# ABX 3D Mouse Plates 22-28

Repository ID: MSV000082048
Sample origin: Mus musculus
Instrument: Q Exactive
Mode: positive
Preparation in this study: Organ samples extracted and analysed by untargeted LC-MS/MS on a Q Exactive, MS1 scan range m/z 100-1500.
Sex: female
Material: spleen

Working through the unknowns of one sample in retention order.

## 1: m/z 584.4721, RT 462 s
89.0596 | 100 (C4H9O2+) / 133.0857 | 64 (C6H13O3+) / 371.2278 | 16 (C16H35O9+) / 177.1120 | 15 (C8H17O4+) / 87.0438 | 3
ID: Tentatively CCCCCCCCCCCCCCOCCOCCOCCOCCOCCOCCOCCOCCO or a related isomer (C30H62O9, [M+NH4]+). Estimated probability 0.60.
Chance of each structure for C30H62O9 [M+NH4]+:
- CCCCCCCCCCCCCCOCCOCCOCCOCCOCCOCCOCCOCCO (60%)
- not listed (40%)

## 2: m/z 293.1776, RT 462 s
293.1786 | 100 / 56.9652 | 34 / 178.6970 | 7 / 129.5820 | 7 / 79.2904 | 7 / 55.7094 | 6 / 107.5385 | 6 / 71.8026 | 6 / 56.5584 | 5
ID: Reads as inorganic or metal-containing ion. This scan alone may not settle the call. Estimated probability 0.78.

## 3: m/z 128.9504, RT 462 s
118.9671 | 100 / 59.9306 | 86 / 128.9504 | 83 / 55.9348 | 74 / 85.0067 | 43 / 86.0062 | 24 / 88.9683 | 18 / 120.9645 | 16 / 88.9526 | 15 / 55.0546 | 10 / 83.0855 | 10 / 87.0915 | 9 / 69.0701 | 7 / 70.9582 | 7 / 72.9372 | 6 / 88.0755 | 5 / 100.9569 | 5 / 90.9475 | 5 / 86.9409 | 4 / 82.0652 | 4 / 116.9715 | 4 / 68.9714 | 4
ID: Reads as inorganic or metal-containing ion. Estimated probability 0.80.

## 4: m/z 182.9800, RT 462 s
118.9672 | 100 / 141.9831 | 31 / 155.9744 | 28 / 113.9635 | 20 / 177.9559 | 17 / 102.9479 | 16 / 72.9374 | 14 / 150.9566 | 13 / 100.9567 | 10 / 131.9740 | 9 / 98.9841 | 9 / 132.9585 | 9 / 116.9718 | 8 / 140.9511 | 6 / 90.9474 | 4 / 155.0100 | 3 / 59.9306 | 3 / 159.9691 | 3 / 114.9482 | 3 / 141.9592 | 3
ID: Reads as inorganic or metal-containing ion. Estimated probability 0.80.

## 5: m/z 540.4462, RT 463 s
89.0596 | 100 / 133.0857 | 73 / 327.2010 | 30 (C14H31O8+) / 177.1119 | 14 / 87.0440 | 4 (C4H7O2+)
ID: Tentatively CCCCCCCCCCCCCCOCCOCCOCCOCCOCCOCCOCCO or a related isomer (C28H58O8, [M+NH4]+). Estimated probability 0.61.
Chance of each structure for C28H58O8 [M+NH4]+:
- CCCCCCCCCCCCCCOCCOCCOCCOCCOCCOCCOCCO (61%)
- not listed (39%)

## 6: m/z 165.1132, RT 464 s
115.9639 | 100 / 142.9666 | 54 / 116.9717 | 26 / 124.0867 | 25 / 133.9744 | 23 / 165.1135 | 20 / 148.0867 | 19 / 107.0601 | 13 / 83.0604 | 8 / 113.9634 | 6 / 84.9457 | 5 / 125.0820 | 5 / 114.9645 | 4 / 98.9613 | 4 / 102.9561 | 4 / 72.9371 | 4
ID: Ion formula probably C8H13N4+. Some main peaks are unassigned, so the spectrum may be mixed.

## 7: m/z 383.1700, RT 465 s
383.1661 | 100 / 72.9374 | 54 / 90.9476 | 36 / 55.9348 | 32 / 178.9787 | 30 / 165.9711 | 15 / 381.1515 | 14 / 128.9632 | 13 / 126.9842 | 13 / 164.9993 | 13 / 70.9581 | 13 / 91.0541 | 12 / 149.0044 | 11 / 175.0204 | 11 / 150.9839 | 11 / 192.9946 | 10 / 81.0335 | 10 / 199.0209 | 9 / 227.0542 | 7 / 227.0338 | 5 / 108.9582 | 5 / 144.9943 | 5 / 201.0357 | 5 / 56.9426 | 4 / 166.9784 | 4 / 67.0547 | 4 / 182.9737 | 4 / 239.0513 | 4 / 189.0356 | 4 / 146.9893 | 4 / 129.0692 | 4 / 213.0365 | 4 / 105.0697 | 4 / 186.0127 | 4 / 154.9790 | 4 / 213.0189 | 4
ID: Likely iron adduct ion: FeC13H33N3O6+. Estimated probability 0.82.

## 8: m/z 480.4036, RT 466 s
85.0285 | 100 (C4H5O2+) / 89.0596 | 72 / 480.4071 | 38 (C29H54NO4+ (precursor)) / 133.0858 | 32 / 69.0700 | 9 (C5H9+) / 60.0811 | 9 (C3H10N+) / 177.1132 | 5 / 83.0852 | 5 (C6H11+) / 88.8603 | 5
ID: Composition C29H54NO4+; not identified further. Class: Fatty Acyls. This scan alone may not settle the call. Estimated probability 0.96.

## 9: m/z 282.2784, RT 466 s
89.0596 | 100 / 282.2785 | 70 (C18H36NO+ (precursor)) / 83.0855 | 36 (C6H11+ (loss of C12H25NO)) / 69.0701 | 30 (C5H9+) / 97.1012 | 30 (C7H13+ (loss of C11H23NO)) / 95.0855 | 26 (C7H11+ (loss of C11H25NO)) / 133.0858 | 24 / 57.0703 | 20 (C4H9+) / 109.1016 | 16 (C8H13+ (loss of C10H23NO)) / 259.8942 | 11 / 121.1009 | 10 (C9H13+ (loss of C9H23NO)) / 231.8996 | 9 / 135.1169 | 9 (C10H15+ (loss of C8H21NO)) / 247.2415 | 8 (C18H31+ (loss of H2O + NH3)) / 240.2693 | 8 (C16H34N+ (loss of C2H2O)) / 236.8789 | 7 / 149.1319 | 7 (C11H17+ (loss of C7H19NO)) / 55.0546 | 7 (C4H7+) / 81.0701 | 6 (C6H9+) / 100.0758 | 6 (C5H10NO+ (loss of C13H26)) / 241.8836 | 6 / 202.8423 | 5 / 265.2521 | 5 (C18H33O+ (loss of NH3)) / 93.0698 | 5 (C7H9+ (loss of C11H27NO)) / 82.9697 | 4
ID: Composition C18H36NO+; not identified further. Estimated probability 1.00.

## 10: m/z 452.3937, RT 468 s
89.0596 | 100 / 133.0857 | 62 / 239.1487 | 55 (C10H23O6+) / 177.1121 | 8 / 151.0962 | 5 (C6H15O4+) / 195.1224 | 4 (C8H19O5+) / 240.1525 | 4
ID: [M+NH4]+ of C24H50O6; probably CCCCCCCCCCCCCCOCCOCCOCCOCCOCCO or a near isomer. Estimated probability 0.75.
Chance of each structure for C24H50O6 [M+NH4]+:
- CCCCCCCCCCCCCCOCCOCCOCCOCCOCCO (75%)
- not listed (25%)

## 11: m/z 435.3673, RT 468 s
89.0596 | 100 / 133.0857 | 60 / 239.1490 | 26 (C10H23O6+ (loss of C14H28)) / 169.0264 | 14 / 112.9998 | 9 / 195.1229 | 4 / 177.1125 | 3
ID: Tentatively CCCCCCCCCCCCCCOCCOCCOCCOCCOCCO or a related isomer (C24H50O6, [M+H]+). Class: Organooxygen compounds. Estimated probability 0.52.
Chance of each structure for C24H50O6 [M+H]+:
- CCCCCCCCCCCCCCOCCOCCOCCOCCOCCO (52%)
- CCCCCCCCCCCCC(C)OCCOCCOCCOCCOCCO (in silico) (3%)
- not listed (45%)

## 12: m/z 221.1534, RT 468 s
221.1536 | 100 (C14H21O2+ (precursor)) / 156.9696 | 44 / 161.1323 | 43 (C12H17+ (loss of C2H4O2)) / 203.1430 | 30 (C14H19O+ (loss of H2O)) / 138.9587 | 19 / 93.0697 | 16 (C7H9+ (loss of C7H12O2)) / 119.0854 | 14 (C9H11+ (loss of C5H10O2)) / 185.1319 | 13 (C14H17+ (loss of 2 H2O)) / 81.0699 | 10 (C6H9+ (loss of C8H12O2)) / 175.1486 | 9 (C13H19+ (loss of CH2O2)) / 113.9635 | 7 / 121.1008 | 5 (C9H13+ (loss of C5H8O2)) / 79.0544 | 4 (C6H7+ (loss of C8H14O2)) / 176.0804 | 3 / 159.1168 | 3 (C12H15+ (loss of C2H6O2)) / 204.1270 | 3 / 109.1001 | 3 (C8H13+ (loss of C6H8O2)) / 115.9421 | 3
ID: Composition C14H21O2+; not identified further. Estimated probability 1.00.

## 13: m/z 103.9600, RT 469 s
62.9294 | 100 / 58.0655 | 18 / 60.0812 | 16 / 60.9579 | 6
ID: Reads as inorganic or metal-containing ion. This scan alone may not settle the call. Estimated probability 0.78.

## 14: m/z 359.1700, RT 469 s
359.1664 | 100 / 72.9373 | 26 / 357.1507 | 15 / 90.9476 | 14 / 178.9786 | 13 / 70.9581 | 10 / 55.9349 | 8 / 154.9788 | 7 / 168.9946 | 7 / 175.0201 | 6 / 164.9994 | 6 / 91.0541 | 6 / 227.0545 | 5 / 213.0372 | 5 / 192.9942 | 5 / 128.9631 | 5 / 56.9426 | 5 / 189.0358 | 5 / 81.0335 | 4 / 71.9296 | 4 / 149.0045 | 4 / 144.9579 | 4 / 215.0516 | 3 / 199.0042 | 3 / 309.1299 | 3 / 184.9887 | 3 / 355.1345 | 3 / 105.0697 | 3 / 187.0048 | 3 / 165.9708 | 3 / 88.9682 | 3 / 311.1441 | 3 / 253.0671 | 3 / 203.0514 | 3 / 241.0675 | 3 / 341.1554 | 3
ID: Likely iron adduct ion: FeC17H35O2S+. Estimated probability 0.81.

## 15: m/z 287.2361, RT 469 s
287.2362 | 100 (C20H31O+ (precursor)) / 269.2258 | 52 (C20H29+ (loss of H2O)) / 131.0854 | 30 (C10H11+ (loss of C10H20O)) / 105.0698 | 21 (C8H9+ (loss of C12H22O)) / 117.0696 | 15 (C9H9+ (loss of C11H22O)) / 171.1165 | 13 (C13H15+ (loss of C7H16O)) / 157.1011 | 13 (C12H13+ (loss of C8H18O)) / 71.0857 | 12 (C5H11+) / 145.1007 | 11 (C11H13+ (loss of C9H18O)) / 185.1320 | 11 (C14H17+ (loss of C6H14O)) / 203.1791 | 10 (C15H23+ (loss of C5H8O)) / 133.1011 | 10 (C10H13+ (loss of C10H18O)) / 243.2105 | 9 (C18H27+ (loss of C2H4O)) / 161.0960 | 9 (C11H13O+ (loss of C9H18)) / 187.1477 | 9 (C14H19+ (loss of C6H12O)) / 57.0702 | 8 (C4H9+) / 91.0541 | 7 (C7H7+ (loss of C13H24O)) / 119.0855 | 7 (C9H11+ (loss of C11H20O)) / 199.1479 | 7 (C15H19+ (loss of C5H12O)) / 147.1165 | 7 (C11H15+ (loss of C9H16O)) / 173.1322 | 6 (C13H17+ (loss of C7H14O)) / 213.1633 | 6 (C16H21+ (loss of C4H10O)) / 85.1013 | 6 (C6H13+) / 175.1122 | 6 (C12H15O+ (loss of C8H16)) / 129.0694 | 6 (C10H9+ (loss of C10H22O)) / 159.1168 | 6 (C12H15+ (loss of C8H16O)) / 121.1007 | 6 (C9H13+ (loss of C11H18O)) / 95.0854 | 5 (C7H11+ (loss of C13H20O)) / 270.2285 | 5 / 143.0856 | 5 (C11H11+ (loss of C9H20O)) / 135.1165 | 5 (C10H15+ (loss of C10H16O)) / 227.1795 | 5 (C17H23+ (loss of C3H8O)) / 161.1319 | 4 (C12H17+ (loss of C8H14O)) / 241.1952 | 4 (C18H25+ (loss of C2H6O)) / 201.1631 | 4 (C15H21+ (loss of C5H10O)) / 81.0698 | 4 (C6H9+)
ID: Likely formula C20H32O2 ([M+H-H2O]+, ion C20H31O+). Estimated probability 0.86.

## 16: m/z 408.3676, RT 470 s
195.1226 | 100 (C8H19O5+) / 89.0597 | 90 / 169.0259 | 82 / 112.9997 | 58 / 133.0858 | 44 / 97.1010 | 12 (C7H13+) / 177.1121 | 11 / 57.0703 | 11 (C4H9+) / 83.0856 | 10 (C6H11+) / 69.0701 | 9 (C5H9+) / 85.1014 | 8 (C6H13+) / 71.0855 | 8 (C5H11+) / 111.1167 | 5 (C8H15+) / 151.0961 | 4 (C6H15O4+) / 57.0338 | 4 (C3H5O+) / 95.0856 | 4 / 196.1258 | 4 / 107.0700 | 3
ID: Ion formula probably C22H50NO5+. Class: Organooxygen compounds. Estimated probability 0.66.
Chance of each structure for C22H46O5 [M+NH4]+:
- 2-[2-[2-(2-tetradecoxyethoxy)ethoxy]ethoxy]ethanol, CCCCCCCCCCCCCCOCCOCCOCCOCCO (28%)
- CCCCCCCCCCCCC(C)OCCOCCOCCOCCO (in silico) (3%)
- not listed (69%)
